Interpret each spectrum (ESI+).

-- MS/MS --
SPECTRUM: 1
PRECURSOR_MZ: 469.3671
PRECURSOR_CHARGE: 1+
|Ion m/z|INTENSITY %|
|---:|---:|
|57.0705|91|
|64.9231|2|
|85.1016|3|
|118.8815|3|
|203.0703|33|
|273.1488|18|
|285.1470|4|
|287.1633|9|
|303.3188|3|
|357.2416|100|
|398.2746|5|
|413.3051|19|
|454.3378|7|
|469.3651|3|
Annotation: Ion formula probably C31H49O3+. Observed at 6.3 min.
Annotated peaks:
- 57.0705 = C4H9+
- 203.0703 = C12H11O3+
- 273.1488 = C17H21O3+
- 413.3051 = C27H41O3+
- 469.3651 = precursor

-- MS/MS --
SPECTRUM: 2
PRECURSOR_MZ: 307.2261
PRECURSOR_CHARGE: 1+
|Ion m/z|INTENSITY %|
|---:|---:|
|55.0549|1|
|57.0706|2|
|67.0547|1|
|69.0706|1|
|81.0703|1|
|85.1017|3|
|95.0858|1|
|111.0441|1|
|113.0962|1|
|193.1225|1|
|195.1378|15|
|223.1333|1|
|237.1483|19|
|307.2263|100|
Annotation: Likely formula C19H30O3 ([M+H]+, ion C19H31O3+). Observed at 6.0 min.
Annotated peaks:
- 55.0549 = C4H7+
- 57.0706 = C4H9+
- 67.0547 = C5H7+
- 69.0706 = C5H9+
- 81.0703 = C6H9+
- 85.1017 = C6H13+
- 95.0858 = C7H11+
- 111.0441 = C6H7O2+
- 113.0962 = C7H13O+
- 193.1225 = C12H17O2+
- 195.1378 = C12H19O2+
- 223.1333 = C13H19O3+
- 237.1483 = C14H21O3+
- 307.2263 = precursor

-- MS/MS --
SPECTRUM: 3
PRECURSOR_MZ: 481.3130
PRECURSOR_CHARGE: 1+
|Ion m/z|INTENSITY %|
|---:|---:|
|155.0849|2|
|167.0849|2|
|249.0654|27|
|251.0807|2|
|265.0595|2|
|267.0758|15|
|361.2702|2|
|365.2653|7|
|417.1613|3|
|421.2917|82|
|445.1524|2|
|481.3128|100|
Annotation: Ion formula probably C25H46NaO7+. This ion alone may not settle the call. Observed at 6.0 min.
Annotated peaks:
- 421.2917 = C23H42NaO5+
- 481.3128 = precursor

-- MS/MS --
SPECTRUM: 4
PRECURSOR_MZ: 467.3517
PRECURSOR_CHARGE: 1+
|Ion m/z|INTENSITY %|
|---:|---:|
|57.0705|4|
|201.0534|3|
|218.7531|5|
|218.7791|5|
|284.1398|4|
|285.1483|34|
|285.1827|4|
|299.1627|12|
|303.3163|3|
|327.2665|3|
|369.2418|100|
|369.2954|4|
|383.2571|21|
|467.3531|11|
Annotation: Ranked ion formulas (unconfirmed): C31H47O3+ (score 0.46, explains 36%). Observed at 6.5 min.

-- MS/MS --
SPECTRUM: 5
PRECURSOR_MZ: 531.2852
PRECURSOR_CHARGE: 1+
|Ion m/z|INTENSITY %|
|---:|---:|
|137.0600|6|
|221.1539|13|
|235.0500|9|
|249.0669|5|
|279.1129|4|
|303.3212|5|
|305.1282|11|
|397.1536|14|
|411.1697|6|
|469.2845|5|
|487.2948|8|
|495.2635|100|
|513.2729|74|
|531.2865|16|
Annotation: Ion formula probably C32H39N2O5+. Observed at 5.9 min.
Annotated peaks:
- 137.0600 = C8H9O2+
- 221.1539 = C14H21O2+
- 249.0669 = C15H9N2O2+
- 279.1129 = C17H15N2O2+
- 305.1282 = C19H17N2O2+
- 469.2845 = C31H37N2O2+
- 487.2948 = C31H39N2O3+
- 495.2635 = C32H35N2O3+
- 531.2865 = precursor

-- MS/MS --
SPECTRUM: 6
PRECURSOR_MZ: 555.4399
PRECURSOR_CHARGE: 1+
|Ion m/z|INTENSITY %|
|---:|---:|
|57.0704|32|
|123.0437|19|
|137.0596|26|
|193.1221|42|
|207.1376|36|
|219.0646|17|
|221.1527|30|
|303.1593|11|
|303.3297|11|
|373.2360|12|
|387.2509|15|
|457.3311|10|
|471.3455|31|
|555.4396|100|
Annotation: Ion formula probably C36H59O4+. Observed at 6.3 min.
Annotated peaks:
- 57.0704 = C4H9+
- 123.0437 = C7H7O2+
- 137.0596 = C8H9O2+
- 193.1221 = C12H17O2+
- 207.1376 = C13H19O2+
- 219.0646 = C12H11O4+
- 303.1593 = C18H23O4+
- 457.3311 = C29H45O4+
- 555.4396 = precursor

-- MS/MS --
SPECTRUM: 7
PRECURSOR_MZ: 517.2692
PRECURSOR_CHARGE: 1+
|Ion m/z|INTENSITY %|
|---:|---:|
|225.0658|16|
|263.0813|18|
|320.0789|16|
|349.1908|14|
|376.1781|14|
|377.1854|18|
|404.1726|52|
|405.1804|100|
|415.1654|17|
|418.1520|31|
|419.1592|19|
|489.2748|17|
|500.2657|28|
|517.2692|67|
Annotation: Neutral losses: CO to 489.2748. Observed at 5.9 min.

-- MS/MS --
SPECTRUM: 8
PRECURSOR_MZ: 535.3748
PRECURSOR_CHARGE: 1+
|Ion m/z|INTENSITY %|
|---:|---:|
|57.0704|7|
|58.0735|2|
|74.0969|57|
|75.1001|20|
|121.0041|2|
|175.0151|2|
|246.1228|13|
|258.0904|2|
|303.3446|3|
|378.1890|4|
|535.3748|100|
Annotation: Composition C33H52NaO4+; not identified further. This ion alone may not settle the call. Observed at 6.4 min.

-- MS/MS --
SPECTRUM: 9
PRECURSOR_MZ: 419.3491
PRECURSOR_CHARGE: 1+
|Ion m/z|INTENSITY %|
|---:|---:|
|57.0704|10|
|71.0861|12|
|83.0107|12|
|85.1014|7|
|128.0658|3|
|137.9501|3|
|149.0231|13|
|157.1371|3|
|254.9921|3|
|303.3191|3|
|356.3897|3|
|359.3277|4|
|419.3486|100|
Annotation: Ion formula probably C25H48NaO3+. Observed at 6.5 min.
Annotated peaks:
- 57.0704 = C4H9+
- 71.0861 = C5H11+
- 83.0107 = C2H4NaO2+
- 85.1014 = C6H13+
- 419.3486 = precursor

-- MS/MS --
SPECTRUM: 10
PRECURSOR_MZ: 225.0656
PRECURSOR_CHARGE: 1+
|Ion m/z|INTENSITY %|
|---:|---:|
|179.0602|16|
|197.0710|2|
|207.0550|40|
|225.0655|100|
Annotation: Likely phenazine-1-carboxylic acid, O=C(O)c1cccc2nc3ccccc3nc12 (C13H8N2O2, [M+H]+). Likely class: Diazanaphthalenes. Observed at 6.6 min.
Annotated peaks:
- 179.0602 = C12H7N2+
- 197.0710 = C12H9N2O+
- 207.0550 = C13H7N2O+
- 225.0655 = precursor
Ranked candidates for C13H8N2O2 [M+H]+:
- phenazine-1-carboxylic acid, O=C(O)c1cccc2nc3ccccc3nc12, p=0.90
- not listed, p=0.10

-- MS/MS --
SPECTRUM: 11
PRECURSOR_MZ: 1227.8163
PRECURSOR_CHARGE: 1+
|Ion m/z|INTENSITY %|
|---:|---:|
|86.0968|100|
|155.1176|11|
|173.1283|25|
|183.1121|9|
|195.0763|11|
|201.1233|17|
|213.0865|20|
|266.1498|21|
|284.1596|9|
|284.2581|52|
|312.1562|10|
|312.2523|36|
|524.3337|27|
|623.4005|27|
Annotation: Small ions: 173.1283 C8H17N2O2+, 155.1176 C8H15N2O+, 86.0968 C5H12N+. Observed at 5.9 min.

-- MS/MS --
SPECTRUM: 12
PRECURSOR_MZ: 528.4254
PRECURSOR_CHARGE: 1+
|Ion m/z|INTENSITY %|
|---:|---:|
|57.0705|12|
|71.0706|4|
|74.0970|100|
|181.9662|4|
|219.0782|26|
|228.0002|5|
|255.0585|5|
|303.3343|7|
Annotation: Small ions: 74.0970 C4H12N+. Ranked ion formulas (unconfirmed): C30H58NO6+ (score 0.38, explains 34%). Observed at 6.3 min.

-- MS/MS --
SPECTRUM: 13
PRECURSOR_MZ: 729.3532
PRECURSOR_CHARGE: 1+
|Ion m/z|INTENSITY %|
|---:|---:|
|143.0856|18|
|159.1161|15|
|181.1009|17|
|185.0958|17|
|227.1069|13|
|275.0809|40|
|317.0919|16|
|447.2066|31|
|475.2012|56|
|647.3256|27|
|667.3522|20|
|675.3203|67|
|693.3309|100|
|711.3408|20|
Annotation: Small ions: 143.0856 C11H11+. Ranked ion formulas (unconfirmed): C36H59O11P2+ (score 0.29, explains 92%). Observed at 6.0 min.

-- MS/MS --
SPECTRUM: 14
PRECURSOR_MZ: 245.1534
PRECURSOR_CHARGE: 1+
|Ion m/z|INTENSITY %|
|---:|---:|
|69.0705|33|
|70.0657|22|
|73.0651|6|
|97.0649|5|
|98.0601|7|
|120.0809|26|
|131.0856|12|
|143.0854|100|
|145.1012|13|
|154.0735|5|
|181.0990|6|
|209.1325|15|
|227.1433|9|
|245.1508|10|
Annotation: Neutral losses: 2 H2O to 209.1325. Small ions: 145.1012 C11H13+, 143.0854 C11H11+, 131.0856 C10H11+, 73.0651 C4H9O+. Observed at 5.9 min.

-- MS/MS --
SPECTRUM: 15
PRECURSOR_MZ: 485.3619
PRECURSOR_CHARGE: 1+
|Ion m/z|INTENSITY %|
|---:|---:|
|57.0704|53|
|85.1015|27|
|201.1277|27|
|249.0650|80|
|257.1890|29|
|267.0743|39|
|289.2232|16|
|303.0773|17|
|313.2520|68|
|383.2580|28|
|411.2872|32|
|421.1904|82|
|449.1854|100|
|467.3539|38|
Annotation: Small ions: 85.1015 C6H13+, 57.0704 C4H9+. Observed at 6.2 min.

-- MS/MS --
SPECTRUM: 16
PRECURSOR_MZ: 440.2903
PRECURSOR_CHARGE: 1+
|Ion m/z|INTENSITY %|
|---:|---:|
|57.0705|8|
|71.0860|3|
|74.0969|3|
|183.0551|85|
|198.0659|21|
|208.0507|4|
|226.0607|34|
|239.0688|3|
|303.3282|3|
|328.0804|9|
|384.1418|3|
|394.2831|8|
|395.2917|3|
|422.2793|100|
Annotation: Composition C26H38N3O3+; not identified further. Likely class: Pyridines and derivatives. Observed at 6.1 min.
Annotated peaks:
- 57.0705 = C4H9+
- 183.0551 = C11H7N2O+
- 198.0659 = C11H8N3O+
- 226.0607 = C12H8N3O2+

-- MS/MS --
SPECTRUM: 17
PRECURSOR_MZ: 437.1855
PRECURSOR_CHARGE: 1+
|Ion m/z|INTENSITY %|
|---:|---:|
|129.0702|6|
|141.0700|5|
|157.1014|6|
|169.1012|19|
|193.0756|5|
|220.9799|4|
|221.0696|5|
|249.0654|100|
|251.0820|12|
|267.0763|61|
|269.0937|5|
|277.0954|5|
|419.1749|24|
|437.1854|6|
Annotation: Ion formula probably C28H25N2O3+. Observed at 6.0 min.
Annotated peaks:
- 129.0702 = C10H9+
- 141.0700 = C11H9+
- 157.1014 = C12H13+
- 169.1012 = C13H13+
- 193.0756 = C13H9N2+
- 249.0654 = C15H9N2O2+
- 251.0820 = C15H11N2O2+
- 267.0763 = C15H11N2O3+
- 419.1749 = C28H23N2O2+
- 437.1854 = precursor

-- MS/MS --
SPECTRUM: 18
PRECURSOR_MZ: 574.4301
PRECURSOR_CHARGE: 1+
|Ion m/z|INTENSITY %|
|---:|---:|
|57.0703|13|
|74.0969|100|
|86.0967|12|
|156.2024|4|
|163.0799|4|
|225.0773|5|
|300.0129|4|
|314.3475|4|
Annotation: Small ions: 86.0967 C5H12N+, 74.0969 C4H12N+, 57.0703 C4H9+. Observed at 6.1 min.

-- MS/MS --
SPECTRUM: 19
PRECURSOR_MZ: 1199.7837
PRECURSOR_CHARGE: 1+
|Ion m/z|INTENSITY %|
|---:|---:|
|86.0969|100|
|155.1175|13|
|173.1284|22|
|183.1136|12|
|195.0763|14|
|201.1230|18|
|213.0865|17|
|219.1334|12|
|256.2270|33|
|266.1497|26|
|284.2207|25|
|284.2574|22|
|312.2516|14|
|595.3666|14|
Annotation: Small ions: 173.1284 C8H17N2O2+, 86.0969 C5H12N+. Observed at 5.9 min.

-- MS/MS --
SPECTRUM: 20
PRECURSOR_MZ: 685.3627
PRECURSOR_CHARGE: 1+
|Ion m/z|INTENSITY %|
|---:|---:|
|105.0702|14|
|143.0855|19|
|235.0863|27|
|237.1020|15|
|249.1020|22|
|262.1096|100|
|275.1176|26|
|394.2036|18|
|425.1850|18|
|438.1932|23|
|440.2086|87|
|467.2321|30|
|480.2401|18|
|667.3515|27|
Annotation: Small ions: 143.0855 C11H11+, 105.0702 C8H9+. Ranked ion formulas (unconfirmed): C41H55ClNaO5+ (score 0.09, explains 100%). Observed at 6.0 min.

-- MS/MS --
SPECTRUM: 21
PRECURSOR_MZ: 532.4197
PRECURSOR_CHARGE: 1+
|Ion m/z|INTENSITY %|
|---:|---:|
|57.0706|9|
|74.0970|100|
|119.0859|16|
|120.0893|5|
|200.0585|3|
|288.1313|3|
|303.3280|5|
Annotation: Small ions: 119.0859 C9H11+, 74.0970 C4H12N+. Ranked ion formulas (unconfirmed): C29H58NO7+ (score 0.46, explains 57%). Observed at 6.0 min.

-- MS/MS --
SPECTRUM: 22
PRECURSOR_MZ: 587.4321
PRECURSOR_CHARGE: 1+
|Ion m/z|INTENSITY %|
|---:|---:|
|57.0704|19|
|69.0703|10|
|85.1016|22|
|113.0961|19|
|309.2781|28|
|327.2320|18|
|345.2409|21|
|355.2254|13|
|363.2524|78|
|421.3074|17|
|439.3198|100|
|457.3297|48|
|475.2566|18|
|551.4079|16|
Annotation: Small ions: 113.0961 C7H13O+, 85.1016 C6H13+, 69.0703 C5H9+. Observed at 6.0 min.

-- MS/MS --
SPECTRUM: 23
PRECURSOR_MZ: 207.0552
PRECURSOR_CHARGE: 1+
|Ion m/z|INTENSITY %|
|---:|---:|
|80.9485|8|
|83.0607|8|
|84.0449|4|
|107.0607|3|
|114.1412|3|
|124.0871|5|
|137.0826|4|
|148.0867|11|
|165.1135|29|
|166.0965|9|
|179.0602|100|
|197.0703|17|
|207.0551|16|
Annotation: Likely phenazine-1-carboxylic acid, O=C(O)c1cccc2nc3ccccc3nc12 (C13H8N2O2, [M+H-H2O]+). Likely class: Diazanaphthalenes. Observed at 7.0 min.
Annotated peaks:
- 179.0602 = C12H7N2+
- 207.0551 = precursor
Ranked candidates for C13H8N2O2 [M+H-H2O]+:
- phenazine-1-carboxylic acid, O=C(O)c1cccc2nc3ccccc3nc12, p=0.87
- phenazin-1-yl formate, O=COc1cccc2nc3ccccc3nc12, p=0.07
- not listed, p=0.06

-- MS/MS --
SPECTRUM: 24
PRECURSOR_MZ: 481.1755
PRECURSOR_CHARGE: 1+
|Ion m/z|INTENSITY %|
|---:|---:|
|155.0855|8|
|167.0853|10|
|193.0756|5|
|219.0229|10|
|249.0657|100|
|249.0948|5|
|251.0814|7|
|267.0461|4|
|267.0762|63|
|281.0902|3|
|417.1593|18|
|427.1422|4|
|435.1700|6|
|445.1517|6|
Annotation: Likely formula C29H24N2O5 ([M+H]+, ion C29H25N2O5+). Likely class: Diazanaphthalenes. Observed at 6.0 min.
Annotated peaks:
- 155.0855 = C12H11+
- 167.0853 = C13H11+
- 193.0756 = C13H9N2+
- 249.0657 = C15H9N2O2+
- 251.0814 = C15H11N2O2+
- 267.0762 = C15H11N2O3+
- 417.1593 = C28H21N2O2+
- 435.1700 = C28H23N2O3+

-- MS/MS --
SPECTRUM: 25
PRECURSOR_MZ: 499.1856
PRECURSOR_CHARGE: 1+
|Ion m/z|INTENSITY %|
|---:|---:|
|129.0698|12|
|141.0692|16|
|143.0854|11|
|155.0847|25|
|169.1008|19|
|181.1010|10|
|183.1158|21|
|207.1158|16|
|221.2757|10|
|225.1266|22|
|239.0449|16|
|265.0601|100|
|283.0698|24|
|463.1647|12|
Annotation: Ion formula probably C29H27N2O6+. Observed at 6.0 min.
Annotated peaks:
- 129.0698 = C10H9+
- 141.0692 = C11H9+
- 143.0854 = C11H11+
- 169.1008 = C13H13+
- 181.1010 = C14H13+
- 239.0449 = C13H7N2O3+
- 265.0601 = C15H9N2O3+
- 463.1647 = C29H23N2O4+

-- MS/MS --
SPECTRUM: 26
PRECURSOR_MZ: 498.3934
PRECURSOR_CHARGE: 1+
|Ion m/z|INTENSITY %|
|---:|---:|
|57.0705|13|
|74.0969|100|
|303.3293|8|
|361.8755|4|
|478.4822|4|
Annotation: Ion formula probably C32H52NO3+. Observed at 6.2 min.
Annotated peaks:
- 57.0705 = C4H9+
- 74.0969 = C4H12N+

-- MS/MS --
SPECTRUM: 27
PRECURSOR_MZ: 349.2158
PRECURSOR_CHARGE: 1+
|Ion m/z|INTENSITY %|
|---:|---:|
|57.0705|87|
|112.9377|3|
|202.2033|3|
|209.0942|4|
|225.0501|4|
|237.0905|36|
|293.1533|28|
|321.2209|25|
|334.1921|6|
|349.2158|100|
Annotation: Likely formula C24H28O2 ([M+H]+, ion C24H29O2+). Observed at 7.4 min.
Annotated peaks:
- 57.0705 = C4H9+
- 237.0905 = C16H13O2+
- 293.1533 = C20H21O2+
- 321.2209 = C23H29O+
- 349.2158 = precursor

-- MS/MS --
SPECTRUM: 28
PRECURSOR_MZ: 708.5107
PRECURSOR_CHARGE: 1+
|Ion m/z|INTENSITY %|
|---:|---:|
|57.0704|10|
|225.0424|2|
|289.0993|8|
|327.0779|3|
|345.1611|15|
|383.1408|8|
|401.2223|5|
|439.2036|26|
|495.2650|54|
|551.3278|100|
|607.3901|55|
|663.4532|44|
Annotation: Neutral losses: C2H7N to 663.4532. Ranked ion formulas (unconfirmed): C44H71NO4P+ (score 0.25, explains 80%). Observed at 6.8 min.

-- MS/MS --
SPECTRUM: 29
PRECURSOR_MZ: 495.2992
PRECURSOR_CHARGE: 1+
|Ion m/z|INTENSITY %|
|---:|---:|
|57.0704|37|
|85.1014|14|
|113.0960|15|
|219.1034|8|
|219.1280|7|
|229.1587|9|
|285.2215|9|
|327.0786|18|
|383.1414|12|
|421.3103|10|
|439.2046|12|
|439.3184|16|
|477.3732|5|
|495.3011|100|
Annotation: Composition C29H45NaO3P+; not identified further. This ion alone may not settle the call. Observed at 6.3 min.

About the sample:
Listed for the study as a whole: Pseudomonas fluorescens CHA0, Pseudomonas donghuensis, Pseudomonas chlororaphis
Instrument: Q Exactive HF
Preparation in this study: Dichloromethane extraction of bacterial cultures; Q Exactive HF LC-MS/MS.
Extract: dichloromethane
Title: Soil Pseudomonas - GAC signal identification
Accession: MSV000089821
